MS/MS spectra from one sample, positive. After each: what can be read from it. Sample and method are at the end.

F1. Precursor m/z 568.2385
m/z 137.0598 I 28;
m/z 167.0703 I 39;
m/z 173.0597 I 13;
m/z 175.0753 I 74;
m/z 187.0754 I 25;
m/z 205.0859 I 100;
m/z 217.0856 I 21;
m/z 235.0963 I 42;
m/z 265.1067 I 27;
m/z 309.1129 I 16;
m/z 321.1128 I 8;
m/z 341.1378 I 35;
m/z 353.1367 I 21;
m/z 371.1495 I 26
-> [M+NH4]+ of C27H34O12; a weak lead is Isoeucommin A, COc1cc(C2OCC3C(c4cc(OC)c(O)c(OC)c4)OCC23)ccc1OC1OC(CO)C(O)C(O)C1O or something close to it. Likely class: Lignan glycosides. Retention 276 s.
Chance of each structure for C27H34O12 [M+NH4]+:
Isoeucommin A, COc1cc(C2OCC3C(c4cc(OC)c(O)c(OC)c4)OCC23)ccc1OC1OC(CO)C(O)C(O)C1O: 0.26
Eucommin A, COc1cc(C2OCC3C(c4cc(OC)c(OC5OC(CO)C(O)C(O)C5O)c(OC)c4)OCC23)ccc1O: 0.11
other: 0.63
Assigned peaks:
371.1495 = C21H23O6+
341.1378 = C20H21O5+
309.1129 = C19H17O4+
265.1067 = C14H17O5+
235.0963 = C13H15O4+
217.0856 = C13H13O3+
205.0859 = C12H13O3+
187.0754 = C12H11O2+
175.0753 = C11H11O2+
173.0597 = C11H9O2+
167.0703 = C9H11O3+
137.0598 = C8H9O2+

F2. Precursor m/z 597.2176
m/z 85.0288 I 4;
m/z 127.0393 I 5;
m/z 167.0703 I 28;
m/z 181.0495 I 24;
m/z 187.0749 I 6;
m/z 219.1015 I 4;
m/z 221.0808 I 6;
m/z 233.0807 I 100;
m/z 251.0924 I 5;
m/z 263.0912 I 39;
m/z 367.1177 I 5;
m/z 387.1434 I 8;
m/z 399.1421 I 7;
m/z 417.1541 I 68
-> [M+H]+ of C28H36O14; a weak lead is COc1cc(C(=O)C2COC(c3cc(OC)c(OC4OC(CO)C(O)C(O)C4O)c(OC)c3)C2CO)cc(OC)c1O or something close to it. Likely class: Lignan glycosides. Retention 277 s.
Assigned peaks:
417.1541 = C22H25O8+
387.1434 = C21H23O7+
263.0912 = C14H15O5+
251.0924 = C13H15O5+
233.0807 = C13H13O4+
221.0808 = C12H13O4+
219.1015 = C13H15O3+
187.0749 = C12H11O2+
181.0495 = C9H9O4+
167.0703 = C9H11O3+
127.0393 = C6H7O3+

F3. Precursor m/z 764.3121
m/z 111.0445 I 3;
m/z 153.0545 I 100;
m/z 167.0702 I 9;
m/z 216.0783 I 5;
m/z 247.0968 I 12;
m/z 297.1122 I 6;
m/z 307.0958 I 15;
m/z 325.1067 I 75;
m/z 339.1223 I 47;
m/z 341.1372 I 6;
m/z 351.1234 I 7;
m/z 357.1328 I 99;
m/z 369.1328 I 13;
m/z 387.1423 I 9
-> [M+NH4]+ of C37H46O16; a weak lead is COc1cc(C(O)C(CO)Oc2c(OC)cc(C3Oc4c(OC)cc(C=CCO)cc4C3COC3OC(CO)C(O)C(O)C3O)cc2OC)ccc1O or something close to it. Likely class: 2-arylbenzofuran flavonoids. Retention 279 s.
Chance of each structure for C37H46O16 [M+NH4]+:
COc1cc(C(O)C(CO)Oc2c(OC)cc(C3Oc4c(OC)cc(C=CCO)cc4C3COC3OC(CO)C(O)C(O)C3O)cc2OC)ccc1O: 0.13
COc1cc(C(O)C(CO)Oc2c(OC)cc(C3Oc4c(OC)cc(C=CCO)cc4C3CO)cc2OC)ccc1OC1OC(CO)C(O)C(O)C1O (in silico): 0.03
other: 0.84
Assigned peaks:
369.1328 = C21H21O6+
357.1328 = C20H21O6+
351.1234 = C21H19O5+
339.1223 = C20H19O5+
325.1067 = C19H17O5+
307.0958 = C19H15O4+
297.1122 = C18H17O4+
247.0968 = C14H15O4+
167.0702 = C9H11O3+
153.0545 = C8H9O3+

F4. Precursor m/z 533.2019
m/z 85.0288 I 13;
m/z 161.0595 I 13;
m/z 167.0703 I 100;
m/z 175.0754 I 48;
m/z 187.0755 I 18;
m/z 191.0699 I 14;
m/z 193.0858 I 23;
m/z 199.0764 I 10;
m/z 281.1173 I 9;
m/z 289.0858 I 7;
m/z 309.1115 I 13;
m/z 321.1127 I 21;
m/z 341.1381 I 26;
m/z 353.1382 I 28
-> [M+H-H2O]+ of C27H34O12; a weak lead is COc1cc(C2Oc3c(OC)cc(C=CCO)cc3C2COC2OC(CO)C(O)C(O)C2O)cc(OC)c1O or something close to it. Likely class: 2-arylbenzofuran flavonoids. Retention 281 s.
Assigned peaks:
353.1382 = C21H21O5+
341.1381 = C20H21O5+
321.1127 = C20H17O4+
309.1115 = C19H17O4+
289.0858 = C19H13O3+
281.1173 = C18H17O3+
193.0858 = C11H13O3+
191.0699 = C11H11O3+
187.0755 = C12H11O2+
175.0754 = C11H11O2+
167.0703 = C9H11O3+
161.0595 = C10H9O2+
85.0288 = C4H5O2+

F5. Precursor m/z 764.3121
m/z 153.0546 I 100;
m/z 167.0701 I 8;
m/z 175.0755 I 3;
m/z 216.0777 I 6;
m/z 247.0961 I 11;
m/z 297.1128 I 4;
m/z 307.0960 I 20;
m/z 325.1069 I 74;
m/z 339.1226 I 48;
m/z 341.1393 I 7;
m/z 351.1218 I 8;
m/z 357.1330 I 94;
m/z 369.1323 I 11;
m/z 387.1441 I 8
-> [M+NH4]+ of C37H46O16; a weak lead is COc1cc(C(O)C(CO)Oc2c(OC)cc(C3Oc4c(OC)cc(C=CCO)cc4C3COC3OC(CO)C(O)C(O)C3O)cc2OC)ccc1O or something close to it. Likely class: 2-arylbenzofuran flavonoids. Retention 281 s.
Chance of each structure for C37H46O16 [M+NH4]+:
COc1cc(C(O)C(CO)Oc2c(OC)cc(C3Oc4c(OC)cc(C=CCO)cc4C3COC3OC(CO)C(O)C(O)C3O)cc2OC)ccc1O: 0.13
COc1cc(C(O)C(CO)Oc2c(OC)cc(C3Oc4c(OC)cc(C=CCO)cc4C3CO)cc2OC)ccc1OC1OC(CO)C(O)C(O)C1O (in silico): 0.03
other: 0.84
Assigned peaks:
387.1441 = C21H23O7+
369.1323 = C21H21O6+
357.1330 = C20H21O6+
351.1218 = C21H19O5+
341.1393 = C20H21O5+
339.1226 = C20H19O5+
325.1069 = C19H17O5+
307.0960 = C19H15O4+
247.0961 = C14H15O4+
167.0701 = C9H11O3+
153.0546 = C8H9O3+

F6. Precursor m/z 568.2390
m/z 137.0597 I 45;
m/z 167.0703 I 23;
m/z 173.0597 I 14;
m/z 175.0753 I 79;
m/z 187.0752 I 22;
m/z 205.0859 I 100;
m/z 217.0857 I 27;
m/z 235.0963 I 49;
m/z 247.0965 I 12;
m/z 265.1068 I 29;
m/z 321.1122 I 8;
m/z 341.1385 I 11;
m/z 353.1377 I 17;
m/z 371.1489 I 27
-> [M+NH4]+ of C27H34O12; a weak lead is Isoeucommin A, COc1cc(C2OCC3C(c4cc(OC)c(O)c(OC)c4)OCC23)ccc1OC1OC(CO)C(O)C(O)C1O or something close to it. Likely class: Lignan glycosides. Retention 282 s.
Chance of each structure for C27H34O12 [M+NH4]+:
Isoeucommin A, COc1cc(C2OCC3C(c4cc(OC)c(O)c(OC)c4)OCC23)ccc1OC1OC(CO)C(O)C(O)C1O: 0.26
Eucommin A, COc1cc(C2OCC3C(c4cc(OC)c(OC5OC(CO)C(O)C(O)C5O)c(OC)c4)OCC23)ccc1O: 0.11
other: 0.63
Assigned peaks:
371.1489 = C21H23O6+
341.1385 = C20H21O5+
265.1068 = C14H17O5+
247.0965 = C14H15O4+
235.0963 = C13H15O4+
217.0857 = C13H13O3+
205.0859 = C12H13O3+
187.0752 = C12H11O2+
175.0753 = C11H11O2+
173.0597 = C11H9O2+
167.0703 = C9H11O3+
137.0597 = C8H9O2+

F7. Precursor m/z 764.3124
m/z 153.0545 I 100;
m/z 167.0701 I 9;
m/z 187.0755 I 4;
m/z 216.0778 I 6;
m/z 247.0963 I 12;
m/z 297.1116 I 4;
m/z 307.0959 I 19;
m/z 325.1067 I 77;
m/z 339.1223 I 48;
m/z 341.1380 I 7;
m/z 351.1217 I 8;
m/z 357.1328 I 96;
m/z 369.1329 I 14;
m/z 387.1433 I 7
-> [M+NH4]+ of C37H46O16; a weak lead is COc1cc(C(O)C(CO)Oc2c(OC)cc(C3Oc4c(OC)cc(C=CCO)cc4C3COC3OC(CO)C(O)C(O)C3O)cc2OC)ccc1O or something close to it. Likely class: 2-arylbenzofuran flavonoids. Retention 283 s.
Chance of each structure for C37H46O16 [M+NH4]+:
COc1cc(C(O)C(CO)Oc2c(OC)cc(C3Oc4c(OC)cc(C=CCO)cc4C3COC3OC(CO)C(O)C(O)C3O)cc2OC)ccc1O: 0.13
COc1cc(C(O)C(CO)Oc2c(OC)cc(C3Oc4c(OC)cc(C=CCO)cc4C3CO)cc2OC)ccc1OC1OC(CO)C(O)C(O)C1O (in silico): 0.03
other: 0.84
Assigned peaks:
387.1433 = C21H23O7+
369.1329 = C21H21O6+
357.1328 = C20H21O6+
341.1380 = C20H21O5+
339.1223 = C20H19O5+
325.1067 = C19H17O5+
307.0959 = C19H15O4+
297.1116 = C18H17O4+
247.0963 = C14H15O4+
167.0701 = C9H11O3+
153.0545 = C8H9O3+

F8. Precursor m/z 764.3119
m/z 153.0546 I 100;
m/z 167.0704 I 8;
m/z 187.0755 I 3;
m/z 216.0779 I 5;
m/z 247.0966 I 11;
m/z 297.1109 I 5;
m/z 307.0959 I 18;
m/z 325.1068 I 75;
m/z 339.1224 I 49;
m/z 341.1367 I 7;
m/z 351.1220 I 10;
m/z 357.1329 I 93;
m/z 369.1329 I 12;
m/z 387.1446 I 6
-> [M+NH4]+ of C37H46O16; a weak lead is COc1cc(C(O)C(CO)Oc2c(OC)cc(C3Oc4c(OC)cc(C=CCO)cc4C3COC3OC(CO)C(O)C(O)C3O)cc2OC)ccc1O or something close to it. Likely class: 2-arylbenzofuran flavonoids. Retention 284 s.
Chance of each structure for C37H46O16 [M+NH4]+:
COc1cc(C(O)C(CO)Oc2c(OC)cc(C3Oc4c(OC)cc(C=CCO)cc4C3COC3OC(CO)C(O)C(O)C3O)cc2OC)ccc1O: 0.13
COc1cc(C(O)C(CO)Oc2c(OC)cc(C3Oc4c(OC)cc(C=CCO)cc4C3CO)cc2OC)ccc1OC1OC(CO)C(O)C(O)C1O (in silico): 0.03
other: 0.84
Assigned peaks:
387.1446 = C21H23O7+
369.1329 = C21H21O6+
357.1329 = C20H21O6+
351.1220 = C21H19O5+
339.1224 = C20H19O5+
325.1068 = C19H17O5+
307.0959 = C19H15O4+
247.0966 = C14H15O4+
167.0704 = C9H11O3+
153.0546 = C8H9O3+

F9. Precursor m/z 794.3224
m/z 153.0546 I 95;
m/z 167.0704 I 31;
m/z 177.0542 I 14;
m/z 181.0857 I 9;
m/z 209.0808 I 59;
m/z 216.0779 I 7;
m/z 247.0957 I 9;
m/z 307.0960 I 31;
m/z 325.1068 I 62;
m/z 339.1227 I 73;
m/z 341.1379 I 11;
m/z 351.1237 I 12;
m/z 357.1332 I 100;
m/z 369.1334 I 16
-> [M+NH4]+ of C38H48O17; a weak lead is COc1cc(C(O)C(CO)Oc2c(OC)cc(C3OC(c4cc(OC)c(O)c(OC)c4)C4COCC34)cc2OC)ccc1OC1OC(CO)C(O)C(O)C1O or something close to it. Likely class: Lignan glycosides. Retention 284 s.
Assigned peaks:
369.1334 = C21H21O6+
357.1332 = C20H21O6+
351.1237 = C21H19O5+
341.1379 = C20H21O5+
339.1227 = C20H19O5+
325.1068 = C19H17O5+
307.0960 = C19H15O4+
247.0957 = C14H15O4+
209.0808 = C11H13O4+
181.0857 = C10H13O3+
177.0542 = C10H9O3+
167.0704 = C9H11O3+
153.0546 = C8H9O3+

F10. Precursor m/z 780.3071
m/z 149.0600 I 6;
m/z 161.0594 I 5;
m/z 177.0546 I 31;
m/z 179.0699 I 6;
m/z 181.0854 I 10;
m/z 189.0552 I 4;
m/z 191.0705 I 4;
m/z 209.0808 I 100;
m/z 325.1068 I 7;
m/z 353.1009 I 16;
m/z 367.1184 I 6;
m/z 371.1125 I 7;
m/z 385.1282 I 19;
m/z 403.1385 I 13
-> Best ion formula, uncertain: C37H50NO17+. Retention 287 s.
Assigned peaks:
403.1385 = C21H23O8+
385.1282 = C21H21O7+
371.1125 = C20H19O7+
367.1184 = C21H19O6+
325.1068 = C19H17O5+
209.0808 = C11H13O4+
191.0705 = C11H11O3+
181.0854 = C10H13O3+
179.0699 = C10H11O3+
177.0546 = C10H9O3+
161.0594 = C10H9O2+
149.0600 = C9H9O2+

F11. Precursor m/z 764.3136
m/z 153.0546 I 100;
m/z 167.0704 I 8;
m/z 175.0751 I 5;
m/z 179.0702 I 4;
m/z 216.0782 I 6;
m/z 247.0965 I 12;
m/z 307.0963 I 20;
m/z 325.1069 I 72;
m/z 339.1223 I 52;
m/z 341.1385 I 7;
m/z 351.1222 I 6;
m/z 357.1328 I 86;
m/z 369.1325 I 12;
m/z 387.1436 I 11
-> [M+NH4]+ of C37H46O16; a weak lead is COc1cc(C(O)C(CO)Oc2c(OC)cc(C3Oc4c(OC)cc(C=CCO)cc4C3COC3OC(CO)C(O)C(O)C3O)cc2OC)ccc1O or something close to it. Likely class: 2-arylbenzofuran flavonoids. Retention 287 s.
Chance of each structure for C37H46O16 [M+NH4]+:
COc1cc(C(O)C(CO)Oc2c(OC)cc(C3Oc4c(OC)cc(C=CCO)cc4C3COC3OC(CO)C(O)C(O)C3O)cc2OC)ccc1O: 0.13
COc1cc(C(O)C(CO)Oc2c(OC)cc(C3Oc4c(OC)cc(C=CCO)cc4C3CO)cc2OC)ccc1OC1OC(CO)C(O)C(O)C1O (in silico): 0.03
other: 0.84
Assigned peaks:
387.1436 = C21H23O7+
369.1325 = C21H21O6+
357.1328 = C20H21O6+
351.1222 = C21H19O5+
341.1385 = C20H21O5+
339.1223 = C20H19O5+
325.1069 = C19H17O5+
307.0963 = C19H15O4+
247.0965 = C14H15O4+
179.0702 = C10H11O3+
175.0751 = C11H11O2+
167.0704 = C9H11O3+
153.0546 = C8H9O3+

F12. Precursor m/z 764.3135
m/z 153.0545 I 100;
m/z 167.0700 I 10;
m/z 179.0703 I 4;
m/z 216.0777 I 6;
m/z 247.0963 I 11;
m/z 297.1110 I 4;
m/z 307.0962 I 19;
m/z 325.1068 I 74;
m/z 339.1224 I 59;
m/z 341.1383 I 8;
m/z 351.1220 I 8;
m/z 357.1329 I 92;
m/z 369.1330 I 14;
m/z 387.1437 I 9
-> [M+NH4]+ of C37H46O16; a weak lead is COc1cc(C(O)C(CO)Oc2c(OC)cc(C3Oc4c(OC)cc(C=CCO)cc4C3COC3OC(CO)C(O)C(O)C3O)cc2OC)ccc1O or something close to it. Likely class: 2-arylbenzofuran flavonoids. Retention 288 s.
Chance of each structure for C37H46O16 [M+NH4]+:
COc1cc(C(O)C(CO)Oc2c(OC)cc(C3Oc4c(OC)cc(C=CCO)cc4C3COC3OC(CO)C(O)C(O)C3O)cc2OC)ccc1O: 0.13
COc1cc(C(O)C(CO)Oc2c(OC)cc(C3Oc4c(OC)cc(C=CCO)cc4C3CO)cc2OC)ccc1OC1OC(CO)C(O)C(O)C1O (in silico): 0.03
other: 0.84
Assigned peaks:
387.1437 = C21H23O7+
369.1330 = C21H21O6+
357.1329 = C20H21O6+
351.1220 = C21H19O5+
341.1383 = C20H21O5+
339.1224 = C20H19O5+
325.1068 = C19H17O5+
307.0962 = C19H15O4+
247.0963 = C14H15O4+
167.0700 = C9H11O3+
153.0545 = C8H9O3+

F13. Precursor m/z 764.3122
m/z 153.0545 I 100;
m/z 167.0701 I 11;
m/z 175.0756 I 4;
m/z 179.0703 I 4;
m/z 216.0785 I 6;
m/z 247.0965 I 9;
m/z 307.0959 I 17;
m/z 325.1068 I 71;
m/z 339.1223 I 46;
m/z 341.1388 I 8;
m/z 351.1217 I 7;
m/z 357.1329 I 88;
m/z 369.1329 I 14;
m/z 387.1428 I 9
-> [M+NH4]+ of C37H46O16; a weak lead is COc1cc(C(O)C(CO)Oc2c(OC)cc(C3Oc4c(OC)cc(C=CCO)cc4C3COC3OC(CO)C(O)C(O)C3O)cc2OC)ccc1O or something close to it. Likely class: 2-arylbenzofuran flavonoids. Retention 289 s.
Chance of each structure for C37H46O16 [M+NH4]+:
COc1cc(C(O)C(CO)Oc2c(OC)cc(C3Oc4c(OC)cc(C=CCO)cc4C3COC3OC(CO)C(O)C(O)C3O)cc2OC)ccc1O: 0.13
COc1cc(C(O)C(CO)Oc2c(OC)cc(C3Oc4c(OC)cc(C=CCO)cc4C3CO)cc2OC)ccc1OC1OC(CO)C(O)C(O)C1O (in silico): 0.03
other: 0.84
Assigned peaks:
387.1428 = C21H23O7+
369.1329 = C21H21O6+
357.1329 = C20H21O6+
341.1388 = C20H21O5+
339.1223 = C20H19O5+
325.1068 = C19H17O5+
307.0959 = C19H15O4+
247.0965 = C14H15O4+
179.0703 = C10H11O3+
175.0756 = C11H11O2+
167.0701 = C9H11O3+
153.0545 = C8H9O3+

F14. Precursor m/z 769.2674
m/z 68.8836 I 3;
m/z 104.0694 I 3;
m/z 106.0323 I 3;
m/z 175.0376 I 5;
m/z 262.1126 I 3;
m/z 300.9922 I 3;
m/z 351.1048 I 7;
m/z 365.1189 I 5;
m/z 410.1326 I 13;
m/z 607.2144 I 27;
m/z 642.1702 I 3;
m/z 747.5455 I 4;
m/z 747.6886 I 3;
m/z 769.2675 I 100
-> C37H46NaO16+; most likely C37H46O16 as [M+Na]+. No structure assigned. Likely class: Lignan glycosides. This scan alone may not settle the call. Retention 289 s.
Assigned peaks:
769.2675 = C37H46NaO16+ precursor
607.2144 = C31H36NaO11+
410.1326 = C21H23NaO7+•
351.1048 = C15H20NaO8+
175.0376 = C8H8NaO3+

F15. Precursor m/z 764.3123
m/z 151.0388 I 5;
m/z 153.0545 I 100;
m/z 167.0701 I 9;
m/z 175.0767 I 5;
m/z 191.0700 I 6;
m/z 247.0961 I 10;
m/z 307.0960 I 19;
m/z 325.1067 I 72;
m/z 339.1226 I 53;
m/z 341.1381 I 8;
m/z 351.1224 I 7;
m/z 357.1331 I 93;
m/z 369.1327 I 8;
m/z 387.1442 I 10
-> [M+NH4]+ of C37H46O16; a weak lead is COc1cc(C(O)C(CO)Oc2c(OC)cc(C3Oc4c(OC)cc(C=CCO)cc4C3COC3OC(CO)C(O)C(O)C3O)cc2OC)ccc1O or something close to it. Likely class: 2-arylbenzofuran flavonoids. Retention 290 s.
Chance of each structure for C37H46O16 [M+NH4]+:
COc1cc(C(O)C(CO)Oc2c(OC)cc(C3Oc4c(OC)cc(C=CCO)cc4C3COC3OC(CO)C(O)C(O)C3O)cc2OC)ccc1O: 0.13
COc1cc(C(O)C(CO)Oc2c(OC)cc(C3Oc4c(OC)cc(C=CCO)cc4C3CO)cc2OC)ccc1OC1OC(CO)C(O)C(O)C1O (in silico): 0.03
other: 0.84
Assigned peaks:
387.1442 = C21H23O7+
369.1327 = C21H21O6+
357.1331 = C20H21O6+
351.1224 = C21H19O5+
341.1381 = C20H21O5+
339.1226 = C20H19O5+
325.1067 = C19H17O5+
307.0960 = C19H15O4+
247.0961 = C14H15O4+
191.0700 = C11H11O3+
167.0701 = C9H11O3+
153.0545 = C8H9O3+
151.0388 = C8H7O3+

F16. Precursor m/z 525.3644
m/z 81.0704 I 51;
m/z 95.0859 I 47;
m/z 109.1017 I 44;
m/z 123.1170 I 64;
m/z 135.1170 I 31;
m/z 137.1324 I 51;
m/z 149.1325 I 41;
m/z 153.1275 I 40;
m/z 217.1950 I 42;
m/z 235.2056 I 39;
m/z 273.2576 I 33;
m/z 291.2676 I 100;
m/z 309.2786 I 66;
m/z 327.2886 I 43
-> Low-mass fragments fit 153.1275 C10H17O+, 149.1325 C11H17+, 137.1324 C10H17+, 135.1170 C10H15+, 123.1170 C9H15+, 95.0859 C7H11+. Candidate ion formulas, none certain: C27H49N4O6+ (score 0.17, explains 82%). Retention 292 s.

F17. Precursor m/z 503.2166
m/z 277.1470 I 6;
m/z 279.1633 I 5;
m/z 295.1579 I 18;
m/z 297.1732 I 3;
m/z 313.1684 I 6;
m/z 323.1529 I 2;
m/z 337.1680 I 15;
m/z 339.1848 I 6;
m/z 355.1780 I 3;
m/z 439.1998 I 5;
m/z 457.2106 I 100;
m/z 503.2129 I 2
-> Losses from the precursor: CH2O2 to 457.2106. Candidate ion formulas, none certain: C21H35N4O8S+ (score 0.32, explains 97%). Retention 292 s.

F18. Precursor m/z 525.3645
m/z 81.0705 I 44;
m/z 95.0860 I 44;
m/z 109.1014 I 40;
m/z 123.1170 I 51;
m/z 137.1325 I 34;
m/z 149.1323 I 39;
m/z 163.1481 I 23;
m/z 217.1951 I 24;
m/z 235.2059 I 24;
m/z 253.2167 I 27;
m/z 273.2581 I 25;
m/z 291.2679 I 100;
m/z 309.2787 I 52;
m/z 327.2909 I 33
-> Low-mass fragments fit 163.1481 C12H19+, 149.1323 C11H17+, 137.1325 C10H17+, 123.1170 C9H15+, 109.1014 C8H13+. Candidate ion formulas, none certain: C27H49N4O6+ (score 0.20, explains 83%). Retention 293 s.

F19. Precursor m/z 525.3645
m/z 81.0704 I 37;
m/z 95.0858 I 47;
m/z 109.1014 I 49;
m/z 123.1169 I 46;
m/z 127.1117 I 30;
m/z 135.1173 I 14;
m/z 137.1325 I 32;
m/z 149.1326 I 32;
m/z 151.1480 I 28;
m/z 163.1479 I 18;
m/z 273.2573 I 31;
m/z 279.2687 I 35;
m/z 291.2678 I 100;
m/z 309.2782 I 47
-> Low-mass fragments fit 163.1479 C12H19+, 151.1480 C11H19+, 149.1326 C11H17+, 137.1325 C10H17+, 135.1173 C10H15+, 127.1117 C8H15O+, 123.1169 C9H15+, 109.1014 C8H13+, 95.0858 C7H11+, 81.0704 C6H9+. Candidate ion formulas, none certain: C27H49N4O6+ (score 0.23, explains 94%). Retention 296 s.

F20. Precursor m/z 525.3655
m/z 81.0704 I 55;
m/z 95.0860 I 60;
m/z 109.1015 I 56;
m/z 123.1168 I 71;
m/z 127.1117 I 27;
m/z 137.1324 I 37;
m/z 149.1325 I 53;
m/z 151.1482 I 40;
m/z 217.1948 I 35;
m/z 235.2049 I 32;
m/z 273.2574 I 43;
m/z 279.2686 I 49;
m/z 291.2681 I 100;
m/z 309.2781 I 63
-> Low-mass fragments fit 151.1482 C11H19+, 149.1325 C11H17+, 137.1324 C10H17+, 127.1117 C8H15O+, 123.1168 C9H15+, 109.1015 C8H13+, 95.0860 C7H11+. Retention 297 s.

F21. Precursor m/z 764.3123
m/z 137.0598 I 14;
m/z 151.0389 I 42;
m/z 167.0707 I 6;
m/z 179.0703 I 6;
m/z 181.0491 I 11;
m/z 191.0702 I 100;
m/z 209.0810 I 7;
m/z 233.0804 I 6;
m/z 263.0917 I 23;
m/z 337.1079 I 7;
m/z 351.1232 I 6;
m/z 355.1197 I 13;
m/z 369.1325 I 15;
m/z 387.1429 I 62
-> [M+NH4]+ of C37H46O16; a weak lead is COc1cc(C2OC(c3cc(OC)c(OC(CO)C(O)c4ccc(OC5OC(CO)C(O)C(O)C5O)c(OC)c4)c(OC)c3)C3COCC23)ccc1O or something close to it. Likely class: Lignan glycosides. Retention 298 s.
Assigned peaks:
387.1429 = C21H23O7+
369.1325 = C21H21O6+
355.1197 = C23H17NO3+•
351.1232 = C21H19O5+
337.1079 = C20H17O5+
263.0917 = C14H15O5+
233.0804 = C13H13O4+
209.0810 = C11H13O4+
191.0702 = C11H11O3+
181.0491 = C9H9O4+
179.0703 = C10H11O3+
167.0707 = C9H11O3+
151.0389 = C8H7O3+
137.0598 = C8H9O2+

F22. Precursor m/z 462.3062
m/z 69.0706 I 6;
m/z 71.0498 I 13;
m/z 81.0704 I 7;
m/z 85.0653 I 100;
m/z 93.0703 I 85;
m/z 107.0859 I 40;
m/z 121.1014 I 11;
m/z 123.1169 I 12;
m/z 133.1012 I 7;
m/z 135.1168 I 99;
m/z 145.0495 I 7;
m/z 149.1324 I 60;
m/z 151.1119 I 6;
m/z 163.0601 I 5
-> C23H44NO8+; most likely C23H40O8 as [M+NH4]+. No structure assigned. Retention 299 s.
Assigned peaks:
163.0601 = C6H11O5+
151.1119 = C10H15O+
149.1324 = C11H17+
145.0495 = C6H9O4+
135.1168 = C10H15+
133.1012 = C10H13+
123.1169 = C9H15+
121.1014 = C9H13+
107.0859 = C8H11+
93.0703 = C7H9+
85.0653 = C5H9O+
81.0704 = C6H9+
71.0498 = C4H7O+
69.0706 = C5H9+

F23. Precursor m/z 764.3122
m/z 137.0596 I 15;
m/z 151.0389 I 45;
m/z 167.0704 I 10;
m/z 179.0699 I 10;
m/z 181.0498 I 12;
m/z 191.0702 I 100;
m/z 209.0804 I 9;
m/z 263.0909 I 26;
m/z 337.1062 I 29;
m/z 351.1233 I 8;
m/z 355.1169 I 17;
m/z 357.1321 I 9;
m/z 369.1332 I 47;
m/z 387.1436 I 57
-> [M+NH4]+ of C37H46O16; a weak lead is COc1cc(C2OC(c3cc(OC)c(OC(CO)C(O)c4ccc(OC5OC(CO)C(O)C(O)C5O)c(OC)c4)c(OC)c3)C3COCC23)ccc1O or something close to it. Likely class: Lignan glycosides. Retention 299 s.
Assigned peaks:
387.1436 = C21H23O7+
369.1332 = C21H21O6+
355.1169 = C20H19O6+
351.1233 = C21H19O5+
337.1062 = C20H17O5+
263.0909 = C14H15O5+
209.0804 = C11H13O4+
191.0702 = C11H11O3+
181.0498 = C9H9O4+
179.0699 = C10H11O3+
167.0704 = C9H11O3+
151.0389 = C8H7O3+
137.0596 = C8H9O2+

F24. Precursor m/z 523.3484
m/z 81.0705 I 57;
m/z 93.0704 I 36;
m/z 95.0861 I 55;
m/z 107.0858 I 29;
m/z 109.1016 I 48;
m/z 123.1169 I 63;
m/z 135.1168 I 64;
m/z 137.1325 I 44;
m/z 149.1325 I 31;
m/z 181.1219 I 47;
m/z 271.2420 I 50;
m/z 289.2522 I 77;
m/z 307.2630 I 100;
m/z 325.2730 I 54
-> Low-mass fragments fit 149.1325 C11H17+, 137.1325 C10H17+, 135.1168 C10H15+, 123.1169 C9H15+, 109.1016 C8H13+, 107.0858 C8H11+. Candidate ion formulas, none certain: C27H47N4O6+ (score 0.14, explains 84%). Retention 300 s.

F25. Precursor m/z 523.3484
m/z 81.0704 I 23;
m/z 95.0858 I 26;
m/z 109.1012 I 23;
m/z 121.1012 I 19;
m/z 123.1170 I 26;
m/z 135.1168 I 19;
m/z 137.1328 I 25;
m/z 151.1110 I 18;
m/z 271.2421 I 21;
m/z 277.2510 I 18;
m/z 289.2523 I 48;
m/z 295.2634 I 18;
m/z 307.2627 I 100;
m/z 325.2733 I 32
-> Low-mass fragments fit 137.1328 C10H17+, 135.1168 C10H15+, 123.1170 C9H15+, 121.1012 C9H13+, 109.1012 C8H13+, 95.0858 C7H11+. Candidate ion formulas, none certain: C27H47N4O6+ (score 0.13, explains 83%). Retention 300 s.

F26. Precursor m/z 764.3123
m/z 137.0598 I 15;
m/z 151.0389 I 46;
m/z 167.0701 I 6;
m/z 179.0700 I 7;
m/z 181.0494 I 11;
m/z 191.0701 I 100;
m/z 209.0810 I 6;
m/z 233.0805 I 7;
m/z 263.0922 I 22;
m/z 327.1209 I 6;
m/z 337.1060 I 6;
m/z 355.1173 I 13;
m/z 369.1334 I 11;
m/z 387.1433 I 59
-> [M+NH4]+ of C37H46O16; a weak lead is COc1cc(C2OC(c3cc(OC)c(OC(CO)C(O)c4ccc(OC5OC(CO)C(O)C(O)C5O)c(OC)c4)c(OC)c3)C3COCC23)ccc1O or something close to it. Likely class: Lignan glycosides. Retention 301 s.
Assigned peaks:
387.1433 = C21H23O7+
369.1334 = C21H21O6+
355.1173 = C20H19O6+
263.0922 = C14H15O5+
233.0805 = C13H13O4+
209.0810 = C11H13O4+
191.0701 = C11H11O3+
181.0494 = C9H9O4+
179.0700 = C10H11O3+
167.0701 = C9H11O3+
151.0389 = C8H7O3+
137.0598 = C8H9O2+

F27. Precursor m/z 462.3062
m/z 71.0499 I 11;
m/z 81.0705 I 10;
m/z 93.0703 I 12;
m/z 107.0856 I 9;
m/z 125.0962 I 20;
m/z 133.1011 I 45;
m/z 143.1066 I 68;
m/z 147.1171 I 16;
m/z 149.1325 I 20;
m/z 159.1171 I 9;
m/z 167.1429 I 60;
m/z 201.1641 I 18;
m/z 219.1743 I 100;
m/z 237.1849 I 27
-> C23H44NO8+; most likely C23H40O8 as [M+NH4]+. No structure assigned. Retention 301 s.
Assigned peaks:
237.1849 = C15H25O2+
219.1743 = C15H23O+
201.1641 = C15H21+
167.1429 = C11H19O+
159.1171 = C12H15+
149.1325 = C11H17+
147.1171 = C11H15+
143.1066 = C8H15O2+
133.1011 = C10H13+
125.0962 = C8H13O+
107.0856 = C8H11+
93.0703 = C7H9+
81.0705 = C6H9+
71.0499 = C4H7O+

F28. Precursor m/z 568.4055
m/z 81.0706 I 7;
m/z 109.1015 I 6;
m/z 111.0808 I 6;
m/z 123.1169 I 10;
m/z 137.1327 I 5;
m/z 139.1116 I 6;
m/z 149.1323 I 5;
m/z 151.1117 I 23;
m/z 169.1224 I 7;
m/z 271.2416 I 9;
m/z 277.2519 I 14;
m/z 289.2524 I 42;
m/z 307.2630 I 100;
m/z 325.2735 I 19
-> Low-mass fragments fit 169.1224 C10H17O2+, 151.1117 C10H15O+, 149.1323 C11H17+, 139.1116 C9H15O+, 137.1327 C10H17+, 123.1169 C9H15+, 111.0808 C7H11O+, 109.1015 C8H13+. Retention 301 s.

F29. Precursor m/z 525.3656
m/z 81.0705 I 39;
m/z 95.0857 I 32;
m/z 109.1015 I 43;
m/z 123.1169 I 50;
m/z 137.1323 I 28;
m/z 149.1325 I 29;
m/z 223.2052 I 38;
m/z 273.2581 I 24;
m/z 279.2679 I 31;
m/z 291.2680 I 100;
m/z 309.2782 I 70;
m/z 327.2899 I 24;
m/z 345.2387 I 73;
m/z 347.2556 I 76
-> Low-mass fragments fit 149.1325 C11H17+, 137.1323 C10H17+, 123.1169 C9H15+, 109.1015 C8H13+, 95.0857 C7H11+. Retention 301 s.

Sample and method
Sample origin: Lithospermum caroliniense
Acquired on: Orbitrap Fusion
Sample metadata: material: leaf; setting: botanical garden, adult live plants
Data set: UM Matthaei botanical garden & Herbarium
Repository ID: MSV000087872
